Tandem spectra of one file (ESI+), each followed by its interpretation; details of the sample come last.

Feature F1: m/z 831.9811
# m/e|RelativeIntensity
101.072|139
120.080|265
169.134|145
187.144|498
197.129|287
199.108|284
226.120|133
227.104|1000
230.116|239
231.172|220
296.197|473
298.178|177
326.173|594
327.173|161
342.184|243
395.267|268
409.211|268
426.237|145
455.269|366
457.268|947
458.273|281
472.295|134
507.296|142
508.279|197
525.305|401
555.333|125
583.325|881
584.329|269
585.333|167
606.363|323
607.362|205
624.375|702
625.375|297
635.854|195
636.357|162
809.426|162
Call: Small ions: 101.072 C4H9N2O+. No formula scored well. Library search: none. RT = 272 s

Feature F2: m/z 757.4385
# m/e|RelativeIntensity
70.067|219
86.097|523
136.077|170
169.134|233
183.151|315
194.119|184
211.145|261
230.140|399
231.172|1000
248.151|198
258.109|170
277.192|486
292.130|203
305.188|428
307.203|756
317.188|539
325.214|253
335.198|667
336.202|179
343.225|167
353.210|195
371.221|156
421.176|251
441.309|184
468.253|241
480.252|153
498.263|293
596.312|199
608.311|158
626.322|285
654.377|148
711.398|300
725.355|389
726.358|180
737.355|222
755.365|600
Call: Precursor loses C2H6O to 711.398. Small ions: 86.097 C5H12N+, 70.067 C4H8N+. Possible markers: 86.097 (leucine or isoleucine immonium), 70.067 (proline immonium). No formula scored well. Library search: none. RT = 270 s

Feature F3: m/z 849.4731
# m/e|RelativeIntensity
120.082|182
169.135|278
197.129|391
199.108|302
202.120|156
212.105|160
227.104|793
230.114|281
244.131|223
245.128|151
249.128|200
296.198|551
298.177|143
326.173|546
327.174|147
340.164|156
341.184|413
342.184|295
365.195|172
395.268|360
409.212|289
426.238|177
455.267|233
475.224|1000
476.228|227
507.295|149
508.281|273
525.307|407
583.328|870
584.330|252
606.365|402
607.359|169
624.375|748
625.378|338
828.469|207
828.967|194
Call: Small ions: 169.135 C9H17N2O+. No formula scored well. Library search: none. RT = 265 s

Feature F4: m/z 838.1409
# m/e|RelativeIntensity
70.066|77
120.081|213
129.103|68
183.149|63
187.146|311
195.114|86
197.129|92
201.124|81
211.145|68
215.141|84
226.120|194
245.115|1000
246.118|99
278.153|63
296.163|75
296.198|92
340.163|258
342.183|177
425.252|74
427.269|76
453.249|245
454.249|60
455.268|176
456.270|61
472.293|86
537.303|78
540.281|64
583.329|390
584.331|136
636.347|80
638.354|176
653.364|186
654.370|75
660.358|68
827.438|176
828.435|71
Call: Small ions: 70.066 C4H8N+. No formula scored well. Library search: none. RT = 269 s

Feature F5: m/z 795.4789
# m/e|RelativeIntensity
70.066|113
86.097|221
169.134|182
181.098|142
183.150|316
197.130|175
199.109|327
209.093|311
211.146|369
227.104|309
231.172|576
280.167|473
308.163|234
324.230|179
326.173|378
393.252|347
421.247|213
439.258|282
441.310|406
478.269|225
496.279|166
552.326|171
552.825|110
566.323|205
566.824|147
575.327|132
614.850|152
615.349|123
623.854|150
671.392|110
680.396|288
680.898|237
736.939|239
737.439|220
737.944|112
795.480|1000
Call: Small ions: 86.097 C5H12N+, 70.066 C4H8N+. Possible markers: 86.097 (leucine or isoleucine immonium), 70.066 (proline immonium). No formula scored well. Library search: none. RT = 260 s

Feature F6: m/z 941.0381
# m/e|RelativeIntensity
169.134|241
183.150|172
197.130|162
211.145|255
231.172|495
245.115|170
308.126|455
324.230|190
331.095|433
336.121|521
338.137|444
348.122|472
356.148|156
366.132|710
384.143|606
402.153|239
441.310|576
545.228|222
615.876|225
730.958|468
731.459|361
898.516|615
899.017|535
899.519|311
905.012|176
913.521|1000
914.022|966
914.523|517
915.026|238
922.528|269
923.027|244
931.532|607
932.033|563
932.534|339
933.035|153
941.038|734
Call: Precursor loses H2O to 923.027, HCN to 914.022, 2 H2O to 905.012. No formula scored well. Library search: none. RT = 258 s

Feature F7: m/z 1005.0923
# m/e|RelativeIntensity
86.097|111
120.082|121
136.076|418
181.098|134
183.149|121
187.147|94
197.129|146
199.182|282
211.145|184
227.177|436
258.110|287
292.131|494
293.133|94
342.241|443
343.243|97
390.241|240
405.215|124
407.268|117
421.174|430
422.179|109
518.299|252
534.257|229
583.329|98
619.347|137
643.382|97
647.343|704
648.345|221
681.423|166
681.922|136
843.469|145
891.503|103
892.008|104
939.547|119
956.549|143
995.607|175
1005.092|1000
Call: Small ions: 86.097 C5H12N+. Possible markers: 86.097 (leucine or isoleucine immonium). No formula scored well. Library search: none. RT = 270 s

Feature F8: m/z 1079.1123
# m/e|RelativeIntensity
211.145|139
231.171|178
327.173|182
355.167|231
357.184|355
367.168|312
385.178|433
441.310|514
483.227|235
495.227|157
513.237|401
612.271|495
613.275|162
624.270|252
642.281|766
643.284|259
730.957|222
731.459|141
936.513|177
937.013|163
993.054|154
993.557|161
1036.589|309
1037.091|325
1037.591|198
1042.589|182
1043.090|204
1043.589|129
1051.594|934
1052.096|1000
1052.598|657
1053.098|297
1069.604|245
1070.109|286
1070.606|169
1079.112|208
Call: Precursor loses HCN to 1052.096, 2 H2O to 1043.090. No formula scored well. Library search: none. RT = 265 s

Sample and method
Species: Mus musculus
MS platform: impact
Sample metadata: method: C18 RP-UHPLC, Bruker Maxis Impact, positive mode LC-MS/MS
Keywords: GNPS, Metabolomics, mus musculus
Accession: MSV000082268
